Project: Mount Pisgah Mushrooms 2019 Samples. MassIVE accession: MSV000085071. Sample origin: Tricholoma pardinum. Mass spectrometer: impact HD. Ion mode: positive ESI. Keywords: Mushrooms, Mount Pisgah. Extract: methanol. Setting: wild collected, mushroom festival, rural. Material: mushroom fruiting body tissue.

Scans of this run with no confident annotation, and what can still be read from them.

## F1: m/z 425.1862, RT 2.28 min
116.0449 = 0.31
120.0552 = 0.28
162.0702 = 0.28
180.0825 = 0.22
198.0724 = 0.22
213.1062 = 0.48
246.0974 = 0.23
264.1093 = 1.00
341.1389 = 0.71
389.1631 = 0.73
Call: Neutral losses: 2 H2O to 389.1631. Low-mass fragments fit 120.0552 C6H6N3+. No confident formula. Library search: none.

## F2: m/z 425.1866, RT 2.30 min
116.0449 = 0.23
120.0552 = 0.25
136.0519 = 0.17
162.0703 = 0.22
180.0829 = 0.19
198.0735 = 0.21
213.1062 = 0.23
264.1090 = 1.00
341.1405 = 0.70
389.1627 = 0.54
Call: Low-mass fragments fit 120.0552 C6H6N3+. No confident formula. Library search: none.

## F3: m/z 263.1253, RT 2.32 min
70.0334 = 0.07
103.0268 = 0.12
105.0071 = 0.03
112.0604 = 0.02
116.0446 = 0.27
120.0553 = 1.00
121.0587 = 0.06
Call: Low-mass fragments fit 120.0553 C6H6N3+. Formula candidates: C11H15N6O2+, score 0.08. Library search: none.

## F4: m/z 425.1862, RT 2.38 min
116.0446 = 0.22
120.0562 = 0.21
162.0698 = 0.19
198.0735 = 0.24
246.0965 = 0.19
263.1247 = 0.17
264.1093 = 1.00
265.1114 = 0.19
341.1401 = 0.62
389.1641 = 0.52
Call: Neutral losses: 2 H2O to 389.1641. No confident formula. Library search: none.

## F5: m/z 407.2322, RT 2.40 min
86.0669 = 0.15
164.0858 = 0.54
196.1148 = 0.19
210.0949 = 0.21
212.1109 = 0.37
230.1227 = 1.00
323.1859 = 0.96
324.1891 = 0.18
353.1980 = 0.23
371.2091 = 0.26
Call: Neutral losses: 2 H2O to 371.2091, 3 H2O to 353.1980. No confident formula. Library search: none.

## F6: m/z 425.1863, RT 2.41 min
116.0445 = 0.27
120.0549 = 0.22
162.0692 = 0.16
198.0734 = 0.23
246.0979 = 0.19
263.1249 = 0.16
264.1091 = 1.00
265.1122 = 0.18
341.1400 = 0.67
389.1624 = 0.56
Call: Low-mass fragments fit 120.0549 C6H6N3+. No confident formula. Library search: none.

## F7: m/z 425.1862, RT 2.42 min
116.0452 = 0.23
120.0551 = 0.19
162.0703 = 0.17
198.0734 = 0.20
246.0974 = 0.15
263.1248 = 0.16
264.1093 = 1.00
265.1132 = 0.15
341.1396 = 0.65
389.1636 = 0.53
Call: Neutral losses: 2 H2O to 389.1636. Low-mass fragments fit 120.0551 C6H6N3+. No confident formula. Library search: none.

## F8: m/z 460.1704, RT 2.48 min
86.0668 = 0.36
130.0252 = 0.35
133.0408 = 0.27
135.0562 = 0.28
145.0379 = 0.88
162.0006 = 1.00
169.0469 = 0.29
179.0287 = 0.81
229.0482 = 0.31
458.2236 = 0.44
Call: No confident formula. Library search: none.

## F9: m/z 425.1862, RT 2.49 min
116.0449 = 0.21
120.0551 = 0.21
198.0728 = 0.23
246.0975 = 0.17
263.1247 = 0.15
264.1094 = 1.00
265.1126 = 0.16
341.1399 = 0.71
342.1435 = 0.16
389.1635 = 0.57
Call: Neutral losses: 2 H2O to 389.1635. Low-mass fragments fit 120.0551 C6H6N3+. No confident formula. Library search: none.

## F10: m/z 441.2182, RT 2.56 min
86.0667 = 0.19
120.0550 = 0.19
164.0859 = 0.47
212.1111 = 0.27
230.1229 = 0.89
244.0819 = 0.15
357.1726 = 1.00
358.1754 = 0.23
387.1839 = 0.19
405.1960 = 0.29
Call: Neutral losses: 2 H2O to 405.1960, 3 H2O to 387.1839. Low-mass fragments fit 120.0550 C6H6N3+. No confident formula. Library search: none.

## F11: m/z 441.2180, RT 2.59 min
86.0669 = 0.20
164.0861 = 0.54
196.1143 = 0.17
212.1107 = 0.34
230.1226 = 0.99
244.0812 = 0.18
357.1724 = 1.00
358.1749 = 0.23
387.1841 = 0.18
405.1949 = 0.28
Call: Neutral losses: 2 H2O to 405.1949, 3 H2O to 387.1841. No confident formula. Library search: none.

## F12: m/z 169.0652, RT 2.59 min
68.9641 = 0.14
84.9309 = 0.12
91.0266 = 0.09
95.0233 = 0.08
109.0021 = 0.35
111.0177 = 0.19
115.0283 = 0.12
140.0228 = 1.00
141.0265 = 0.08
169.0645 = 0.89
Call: No confident formula. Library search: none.

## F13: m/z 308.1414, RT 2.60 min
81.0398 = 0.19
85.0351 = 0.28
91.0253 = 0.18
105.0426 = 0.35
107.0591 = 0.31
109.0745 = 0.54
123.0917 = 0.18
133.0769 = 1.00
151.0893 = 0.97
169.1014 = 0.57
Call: Low-mass fragments fit 169.1014 C13H13+, 123.0917 C7H11N2+. No confident formula. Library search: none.

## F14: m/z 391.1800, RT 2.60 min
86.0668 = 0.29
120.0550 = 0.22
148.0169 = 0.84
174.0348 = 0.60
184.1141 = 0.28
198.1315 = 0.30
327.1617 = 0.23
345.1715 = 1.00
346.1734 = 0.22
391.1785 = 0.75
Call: Neutral losses: CH2O2 + H2O to 327.1617. Low-mass fragments fit 120.0550 C6H6N3+. No confident formula. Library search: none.

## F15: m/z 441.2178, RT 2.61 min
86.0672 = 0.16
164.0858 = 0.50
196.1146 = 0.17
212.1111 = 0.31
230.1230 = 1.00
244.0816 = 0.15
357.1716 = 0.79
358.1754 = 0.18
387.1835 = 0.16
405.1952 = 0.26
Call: Neutral losses: 2 H2O to 405.1952, 3 H2O to 387.1835. No confident formula. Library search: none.

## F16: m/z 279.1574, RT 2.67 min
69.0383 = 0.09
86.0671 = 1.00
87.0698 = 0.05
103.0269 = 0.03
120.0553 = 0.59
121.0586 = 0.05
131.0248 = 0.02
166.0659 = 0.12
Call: Low-mass fragments fit 120.0553 C6H6N3+. No confident formula. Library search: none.

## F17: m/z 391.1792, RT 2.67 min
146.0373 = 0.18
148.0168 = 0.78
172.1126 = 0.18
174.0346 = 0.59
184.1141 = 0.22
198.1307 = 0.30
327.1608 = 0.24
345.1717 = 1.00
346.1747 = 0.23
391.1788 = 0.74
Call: Neutral losses: CH2O2 to 345.1717. Low-mass fragments fit 172.1126 C12H14N+. No confident formula. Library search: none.

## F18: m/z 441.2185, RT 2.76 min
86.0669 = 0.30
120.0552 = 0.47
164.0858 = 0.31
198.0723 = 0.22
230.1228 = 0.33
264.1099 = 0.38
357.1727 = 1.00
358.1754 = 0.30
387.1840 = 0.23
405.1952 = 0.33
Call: Neutral losses: 2 H2O to 405.1952. Low-mass fragments fit 120.0552 C6H6N3+. No confident formula. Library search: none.

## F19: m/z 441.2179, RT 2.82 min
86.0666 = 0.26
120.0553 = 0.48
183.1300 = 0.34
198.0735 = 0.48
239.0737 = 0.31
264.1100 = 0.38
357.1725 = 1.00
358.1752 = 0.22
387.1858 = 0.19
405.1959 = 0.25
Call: Neutral losses: 2 H2O to 405.1959, 3 H2O to 387.1858. Low-mass fragments fit 120.0553 C6H6N3+. No confident formula. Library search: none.

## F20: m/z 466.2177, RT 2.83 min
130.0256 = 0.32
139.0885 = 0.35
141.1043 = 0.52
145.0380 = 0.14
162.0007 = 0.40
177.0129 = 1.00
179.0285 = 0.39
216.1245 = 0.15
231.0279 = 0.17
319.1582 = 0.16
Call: No confident formula. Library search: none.

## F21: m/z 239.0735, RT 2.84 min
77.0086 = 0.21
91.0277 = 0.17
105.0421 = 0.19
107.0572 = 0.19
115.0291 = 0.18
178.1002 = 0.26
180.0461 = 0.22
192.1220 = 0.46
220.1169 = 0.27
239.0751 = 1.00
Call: No confident formula. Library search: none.

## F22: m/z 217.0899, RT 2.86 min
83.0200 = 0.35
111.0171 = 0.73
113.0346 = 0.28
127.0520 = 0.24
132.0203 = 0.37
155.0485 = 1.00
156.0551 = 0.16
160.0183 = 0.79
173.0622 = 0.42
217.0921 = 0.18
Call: No confident formula. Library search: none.

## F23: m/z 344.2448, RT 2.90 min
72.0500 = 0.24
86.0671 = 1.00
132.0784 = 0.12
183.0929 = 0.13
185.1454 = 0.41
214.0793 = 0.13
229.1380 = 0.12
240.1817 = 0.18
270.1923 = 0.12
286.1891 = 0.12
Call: No confident formula. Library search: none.

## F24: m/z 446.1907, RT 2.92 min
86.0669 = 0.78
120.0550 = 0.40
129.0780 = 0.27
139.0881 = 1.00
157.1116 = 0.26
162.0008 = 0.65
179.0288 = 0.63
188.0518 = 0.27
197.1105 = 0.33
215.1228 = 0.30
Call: Low-mass fragments fit 120.0550 C6H6N3+. No confident formula. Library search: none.

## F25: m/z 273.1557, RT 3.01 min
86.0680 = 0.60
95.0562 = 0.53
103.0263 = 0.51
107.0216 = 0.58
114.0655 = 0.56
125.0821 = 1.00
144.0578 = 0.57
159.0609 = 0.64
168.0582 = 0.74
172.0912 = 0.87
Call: Low-mass fragments fit 125.0821 C5H9N4+, 114.0655 C4H8N3O+. No confident formula. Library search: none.

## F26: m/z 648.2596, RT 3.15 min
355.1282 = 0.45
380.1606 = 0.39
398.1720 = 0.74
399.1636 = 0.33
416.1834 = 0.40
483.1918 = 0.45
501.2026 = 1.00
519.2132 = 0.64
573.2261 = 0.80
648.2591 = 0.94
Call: Neutral losses: C2H5NO2 to 573.2261, C5H7NO3 to 519.2132. No confident formula. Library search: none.

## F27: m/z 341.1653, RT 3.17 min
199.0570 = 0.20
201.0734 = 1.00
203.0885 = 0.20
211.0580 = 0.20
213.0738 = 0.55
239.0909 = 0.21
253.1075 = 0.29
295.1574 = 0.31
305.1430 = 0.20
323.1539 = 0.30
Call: Neutral losses: H2O to 323.1539, 2 H2O to 305.1430. Formula candidates: C15H25N4O3S+, score 0.18. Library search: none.

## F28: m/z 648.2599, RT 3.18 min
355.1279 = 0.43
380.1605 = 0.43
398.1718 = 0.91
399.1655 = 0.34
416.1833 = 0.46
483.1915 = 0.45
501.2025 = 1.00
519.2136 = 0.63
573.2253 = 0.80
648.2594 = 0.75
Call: Neutral losses: C2H5NO2 to 573.2253, C5H7NO3 to 519.2136. Formula candidates: C32H43NO11P+, score 0.18. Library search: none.

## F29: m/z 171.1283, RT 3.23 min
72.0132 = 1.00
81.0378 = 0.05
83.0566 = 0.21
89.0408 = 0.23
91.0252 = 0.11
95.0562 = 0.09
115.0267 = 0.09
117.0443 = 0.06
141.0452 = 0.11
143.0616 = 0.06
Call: No confident formula. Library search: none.

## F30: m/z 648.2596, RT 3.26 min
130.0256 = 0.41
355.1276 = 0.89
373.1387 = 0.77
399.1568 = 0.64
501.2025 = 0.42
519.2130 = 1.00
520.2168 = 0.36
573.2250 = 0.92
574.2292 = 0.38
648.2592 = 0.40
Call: Neutral losses: C2H5NO2 to 573.2250. No confident formula. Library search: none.

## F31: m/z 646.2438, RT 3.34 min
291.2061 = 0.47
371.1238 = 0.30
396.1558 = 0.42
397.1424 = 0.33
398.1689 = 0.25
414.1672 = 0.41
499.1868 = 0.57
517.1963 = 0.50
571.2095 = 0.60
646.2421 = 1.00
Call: Neutral losses: C2H5NO2 to 571.2095. No confident formula. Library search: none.

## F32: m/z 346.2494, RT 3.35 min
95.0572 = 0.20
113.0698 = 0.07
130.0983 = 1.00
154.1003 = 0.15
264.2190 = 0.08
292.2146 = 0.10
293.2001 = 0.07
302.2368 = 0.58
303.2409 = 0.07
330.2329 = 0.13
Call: Formula candidates: C20H32N3O2+, score 0.84. The first would be C20H31N3O2 as [M+H]+. Assuming C20H32N3O2+: main product ions: 293.2001 C20H25N2+, 130.0983 C5H12N3O+. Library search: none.

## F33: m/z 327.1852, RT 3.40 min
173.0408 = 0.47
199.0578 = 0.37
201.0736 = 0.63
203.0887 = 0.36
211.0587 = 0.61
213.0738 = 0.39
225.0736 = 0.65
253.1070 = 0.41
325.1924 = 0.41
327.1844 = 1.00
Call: No confident formula. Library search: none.

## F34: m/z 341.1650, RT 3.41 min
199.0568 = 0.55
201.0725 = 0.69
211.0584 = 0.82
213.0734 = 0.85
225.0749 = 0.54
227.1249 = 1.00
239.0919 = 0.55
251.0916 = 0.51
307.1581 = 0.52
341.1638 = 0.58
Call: No confident formula. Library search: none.
